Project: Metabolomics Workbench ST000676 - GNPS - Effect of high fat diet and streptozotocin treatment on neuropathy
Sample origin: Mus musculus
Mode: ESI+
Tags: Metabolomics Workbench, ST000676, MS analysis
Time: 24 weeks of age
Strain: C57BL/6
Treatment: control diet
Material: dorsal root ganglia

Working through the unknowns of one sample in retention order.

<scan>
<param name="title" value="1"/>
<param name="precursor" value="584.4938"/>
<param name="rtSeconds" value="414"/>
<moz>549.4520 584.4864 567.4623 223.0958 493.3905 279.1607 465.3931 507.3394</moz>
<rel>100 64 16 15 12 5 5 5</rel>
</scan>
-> Mass differences fit NH3 to 567.4623, H2O + NH3 to 549.4520. Formula: undetermined. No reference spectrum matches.

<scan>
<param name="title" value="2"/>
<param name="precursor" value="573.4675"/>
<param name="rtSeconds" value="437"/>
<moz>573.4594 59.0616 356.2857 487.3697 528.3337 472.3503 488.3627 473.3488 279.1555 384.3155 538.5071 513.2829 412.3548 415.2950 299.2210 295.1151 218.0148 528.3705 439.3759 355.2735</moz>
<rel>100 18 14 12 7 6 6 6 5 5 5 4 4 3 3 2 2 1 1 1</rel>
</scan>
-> Ion formula probably C35H66KO3+. This ion alone may not settle the call.

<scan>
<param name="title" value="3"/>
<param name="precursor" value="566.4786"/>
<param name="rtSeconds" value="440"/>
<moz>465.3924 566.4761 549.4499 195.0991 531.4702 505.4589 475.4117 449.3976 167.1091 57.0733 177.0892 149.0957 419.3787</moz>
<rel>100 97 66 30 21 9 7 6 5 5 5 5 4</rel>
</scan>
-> Mass differences fit NH3 to 549.4499. Tentative formulas, best first: C34H64NO5+ 0.86. Top candidate: [M+NH4]+ of C34H60O5. If C34H64NO5+: assigned ions: 549.4499 C34H61O5+, 505.4589 C33H61O3+, 475.4117 C31H55O3+, 465.3924 C29H53O4+, 449.3976 C29H53O3+, 195.0991 C11H15O3+, 177.0892 C11H13O2+, 149.0957 C10H13O+. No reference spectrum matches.

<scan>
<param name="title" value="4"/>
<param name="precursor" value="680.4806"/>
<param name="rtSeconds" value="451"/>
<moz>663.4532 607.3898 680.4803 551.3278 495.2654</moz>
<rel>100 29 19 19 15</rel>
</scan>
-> [M+NH4]+ of C42H63O4P; probably Tris(2,4-di-tert-butylphenyl)phosphate, CC(C)(C)c1ccc(OP(=O)(Oc2ccc(C(C)(C)C)cc2C(C)(C)C)Oc2ccc(C(C)(C)C)cc2C(C)(C)C)c(C(C)(C)C)c1 or a near isomer. Confidence 0.75.
Fragment ions: 495.2654 C30H40O4P+; 551.3278 C34H48O4P+; 607.3898 C38H56O4P+; 663.4532 C42H64O4P+; 680.4803 C42H67NO4P+ precursor
Possible structures for C42H63O4P [M+NH4]+ (probability): Tris(2,4-di-tert-butylphenyl)phosphate, CC(C)(C)c1ccc(OP(=O)(Oc2ccc(C(C)(C)C)cc2C(C)(C)C)Oc2ccc(C(C)(C)C)cc2C(C)(C)C)c(C(C)(C)C)c1, p=0.39; other, p=0.61

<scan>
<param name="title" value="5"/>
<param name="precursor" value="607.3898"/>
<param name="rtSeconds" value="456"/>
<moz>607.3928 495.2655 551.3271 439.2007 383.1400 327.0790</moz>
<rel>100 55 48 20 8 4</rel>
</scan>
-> Likely formula C38H55O4P ([M+H]+, ion C38H56O4P+). Confidence 0.87.
Fragment ions: 383.1400 C22H24O4P+; 439.2007 C26H32O4P+; 495.2655 C30H40O4P+; 551.3271 C34H48O4P+; 607.3928 C38H56O4P+ precursor
Possible structures for C38H55O4P [M+H]+ (probability): CC(C)(C)c1ccc(OP(=O)(Oc2ccc(C(C)(C)C)cc2C(C)(C)C)Oc2ccc(C(C)(C)C)cc2C(C)(C)C)cc1 (in silico), p=0.16; (2-tert-butylphenyl) bis(2,4-ditert-butylphenyl) phosphate, CC(C)(C)c1ccc(OP(=O)(Oc2ccccc2C(C)(C)C)Oc2ccc(C(C)(C)C)cc2C(C)(C)C)c(C(C)(C)C)c1, p=0.04; other, p=0.80

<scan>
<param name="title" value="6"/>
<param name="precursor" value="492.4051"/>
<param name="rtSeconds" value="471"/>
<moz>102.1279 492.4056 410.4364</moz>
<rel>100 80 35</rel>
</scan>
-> Ion formula probably C30H54NO4+. This scan alone may not settle the call. Confidence 0.80.

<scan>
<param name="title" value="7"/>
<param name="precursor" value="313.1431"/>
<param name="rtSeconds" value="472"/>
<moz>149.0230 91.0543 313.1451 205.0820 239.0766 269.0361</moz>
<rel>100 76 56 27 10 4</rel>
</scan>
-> [M+H]+ of C19H20O4; probably Benzyl butyl phthalate, CCCCOC(=O)c1ccccc1C(=O)OCc1ccccc1 or a near isomer. Confidence 0.71.
Fragment ions: 91.0543 C7H7+; 149.0230 C8H5O3+; 313.1451 C19H21O4+ precursor
Possible structures for C19H20O4 [M+H]+ (probability): Benzyl butyl phthalate, CCCCOC(=O)c1ccccc1C(=O)OCc1ccccc1, p=0.71; other, p=0.29

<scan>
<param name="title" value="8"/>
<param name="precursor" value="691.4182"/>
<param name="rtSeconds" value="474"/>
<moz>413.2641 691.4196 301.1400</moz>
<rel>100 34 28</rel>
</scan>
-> Ion formula probably C40H60NaO8+. This scan alone may not settle the call. Confidence 0.88.

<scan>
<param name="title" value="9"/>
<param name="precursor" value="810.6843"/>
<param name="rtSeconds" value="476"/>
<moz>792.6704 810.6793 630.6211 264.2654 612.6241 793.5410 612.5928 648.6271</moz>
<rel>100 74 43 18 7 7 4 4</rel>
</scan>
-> Tentatively the lipid HexCer 42:2;O2 (C48H91NO8, [M+H]+). Confidence 0.53.
Fragment ions: 264.2654 C18H34N+; 612.5928 C38H78NO4+; 612.6241 C39H82NO3+; 630.6211 C42H80NO2+; 648.6271 C42H82NO3+; 792.6704 C48H90NO7+; 810.6793 C48H92NO8+ precursor

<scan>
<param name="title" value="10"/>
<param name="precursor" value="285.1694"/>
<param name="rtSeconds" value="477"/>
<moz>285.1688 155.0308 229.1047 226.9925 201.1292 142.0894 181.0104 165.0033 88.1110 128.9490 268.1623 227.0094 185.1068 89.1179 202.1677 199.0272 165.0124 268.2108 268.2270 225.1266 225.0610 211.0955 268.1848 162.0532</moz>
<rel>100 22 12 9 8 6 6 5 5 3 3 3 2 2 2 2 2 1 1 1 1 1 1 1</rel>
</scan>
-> Mass differences fit C4H8 to 229.1047. By mass alone: 88.1110 C5H14N+. Formula: undetermined. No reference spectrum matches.

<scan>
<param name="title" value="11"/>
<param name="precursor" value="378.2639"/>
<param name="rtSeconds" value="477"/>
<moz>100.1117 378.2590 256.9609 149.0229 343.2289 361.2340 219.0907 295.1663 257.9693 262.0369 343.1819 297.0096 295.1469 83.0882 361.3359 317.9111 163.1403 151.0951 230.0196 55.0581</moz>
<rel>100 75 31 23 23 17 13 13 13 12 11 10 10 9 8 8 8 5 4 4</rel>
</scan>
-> Likely formula C22H35NO4 ([M+H]+, ion C22H36NO4+). This scan alone may not settle the call. Confidence 0.84.
Fragment ions: 100.1117 C6H14N+; 149.0229 C8H5O3+; 151.0951 C6H15O4+; 343.2289 C22H31O3+; 361.2340 C22H33O4+; 378.2590 C22H36NO4+ precursor
Possible structures for C22H35NO4 [M+H]+ (probability): CCCCCCCCOC(=O)c1ccccc1C(=O)OCCN(CC)CC, p=0.13; other, p=0.87

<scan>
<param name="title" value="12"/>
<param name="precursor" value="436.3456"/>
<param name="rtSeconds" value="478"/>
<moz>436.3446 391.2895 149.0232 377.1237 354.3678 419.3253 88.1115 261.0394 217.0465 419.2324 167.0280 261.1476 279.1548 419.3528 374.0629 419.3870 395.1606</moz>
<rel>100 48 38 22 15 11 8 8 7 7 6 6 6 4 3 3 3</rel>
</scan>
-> Ion formula probably C26H46NO4+. This scan alone may not settle the call.

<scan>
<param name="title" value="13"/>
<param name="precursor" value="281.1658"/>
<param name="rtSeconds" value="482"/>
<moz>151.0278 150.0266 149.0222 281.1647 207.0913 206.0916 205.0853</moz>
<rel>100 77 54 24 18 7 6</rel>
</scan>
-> Ion formula probably C16H23O4+. The selected precursor is its M+2 isotope peak.

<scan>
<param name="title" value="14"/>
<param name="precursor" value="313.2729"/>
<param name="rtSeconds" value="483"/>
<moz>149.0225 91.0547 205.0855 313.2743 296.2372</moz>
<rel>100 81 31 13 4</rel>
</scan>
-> Ion formula C19H37O3+; adduct and structure open. This scan alone may not settle the call.

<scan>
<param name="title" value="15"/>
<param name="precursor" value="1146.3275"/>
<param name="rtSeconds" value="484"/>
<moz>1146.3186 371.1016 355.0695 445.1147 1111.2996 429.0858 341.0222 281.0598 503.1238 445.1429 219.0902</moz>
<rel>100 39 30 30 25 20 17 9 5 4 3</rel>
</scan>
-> Reads as siloxane background ion. This scan alone may not settle the call. Confidence 0.93.

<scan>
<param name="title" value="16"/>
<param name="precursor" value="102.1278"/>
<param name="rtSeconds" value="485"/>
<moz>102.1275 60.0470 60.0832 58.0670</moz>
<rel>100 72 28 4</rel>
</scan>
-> Ion formula probably C6H16N+.

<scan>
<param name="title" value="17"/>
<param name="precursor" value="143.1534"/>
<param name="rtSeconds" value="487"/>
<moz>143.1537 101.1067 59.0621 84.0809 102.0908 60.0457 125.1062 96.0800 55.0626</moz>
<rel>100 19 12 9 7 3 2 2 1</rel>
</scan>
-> Likely formula C8H18N2 ([M+H]+, ion C8H19N2+). Confidence 0.87.
Fragment ions: 59.0621 C2H7N2+; 84.0809 C5H10N+; 101.1067 C5H13N2+; 143.1537 C8H19N2+ precursor
Possible structures for C8H18N2 [M+H]+ (probability): N,N'-di(propan-2-yl)ethene-1,2-diamine, CC(C)NC=CNC(C)C, p=0.06; N,N'-di(propan-2-yl)ethanimidamide, CC(=NC(C)C)NC(C)C, p=0.06; other, p=0.88

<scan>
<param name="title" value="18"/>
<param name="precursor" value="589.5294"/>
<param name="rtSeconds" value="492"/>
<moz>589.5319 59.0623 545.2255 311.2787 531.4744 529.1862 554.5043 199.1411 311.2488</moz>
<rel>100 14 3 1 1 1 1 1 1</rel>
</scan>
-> Ion formula C37H69N2O3+; adduct and structure open. This ion alone may not settle the call.

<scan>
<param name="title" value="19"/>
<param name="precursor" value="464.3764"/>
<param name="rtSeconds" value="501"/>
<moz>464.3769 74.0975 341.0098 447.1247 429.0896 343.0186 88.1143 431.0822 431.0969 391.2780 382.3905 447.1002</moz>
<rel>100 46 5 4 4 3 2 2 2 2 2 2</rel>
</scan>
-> Ion formula probably C28H50NO4+. This scan alone may not settle the call. Confidence 0.72.
Fragment ions: 74.0975 C4H12N+; 464.3769 C28H50NO4+ precursor
